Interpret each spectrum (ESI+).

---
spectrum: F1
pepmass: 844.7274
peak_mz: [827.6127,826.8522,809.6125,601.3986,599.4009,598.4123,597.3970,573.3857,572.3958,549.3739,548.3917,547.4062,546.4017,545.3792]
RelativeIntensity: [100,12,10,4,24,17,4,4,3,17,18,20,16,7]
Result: Best ion formula, uncertain: C53H96NO6+. What was isolated is the M+2 isotope of that ion. Retention 1573 s.

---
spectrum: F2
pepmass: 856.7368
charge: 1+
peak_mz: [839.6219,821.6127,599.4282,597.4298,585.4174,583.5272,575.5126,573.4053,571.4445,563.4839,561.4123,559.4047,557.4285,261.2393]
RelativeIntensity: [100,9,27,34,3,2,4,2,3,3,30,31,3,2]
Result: The ion is C54H98NO6+. This scan alone may not settle the call. Some main peaks are unassigned, so the spectrum may be mixed. Retention 1593 s.

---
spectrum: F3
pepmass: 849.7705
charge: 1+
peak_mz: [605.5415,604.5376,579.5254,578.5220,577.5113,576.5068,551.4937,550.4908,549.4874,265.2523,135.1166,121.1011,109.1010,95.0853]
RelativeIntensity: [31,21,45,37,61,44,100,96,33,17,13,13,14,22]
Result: The ion is C53H102NO6+. What was isolated is the M+1 isotope of that ion. Retention 1653 s.

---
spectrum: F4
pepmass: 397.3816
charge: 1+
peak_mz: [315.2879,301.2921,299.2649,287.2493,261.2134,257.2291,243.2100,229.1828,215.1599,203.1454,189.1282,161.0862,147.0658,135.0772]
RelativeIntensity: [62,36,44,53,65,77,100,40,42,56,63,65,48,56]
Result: Best ion formula, uncertain: C29H49+. Some main peaks are unassigned, so the spectrum may be mixed. Retention 1726 s.

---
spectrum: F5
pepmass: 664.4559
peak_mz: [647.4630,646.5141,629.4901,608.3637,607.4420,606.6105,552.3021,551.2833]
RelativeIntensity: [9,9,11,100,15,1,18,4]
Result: Best ion formula, uncertain: C42H64O4P+. What was isolated is the M+1 isotope of that ion. Retention 1933 s.

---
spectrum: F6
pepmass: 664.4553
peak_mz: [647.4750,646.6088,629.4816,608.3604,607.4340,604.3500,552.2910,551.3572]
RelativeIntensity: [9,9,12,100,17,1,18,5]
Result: Best ion formula, uncertain: C42H64O4P+. What was isolated is the M+1 isotope of that ion. Retention 2025 s.

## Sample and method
Organism: Homo sapiens
Mass spectrometer: LTQ Velos ETD
This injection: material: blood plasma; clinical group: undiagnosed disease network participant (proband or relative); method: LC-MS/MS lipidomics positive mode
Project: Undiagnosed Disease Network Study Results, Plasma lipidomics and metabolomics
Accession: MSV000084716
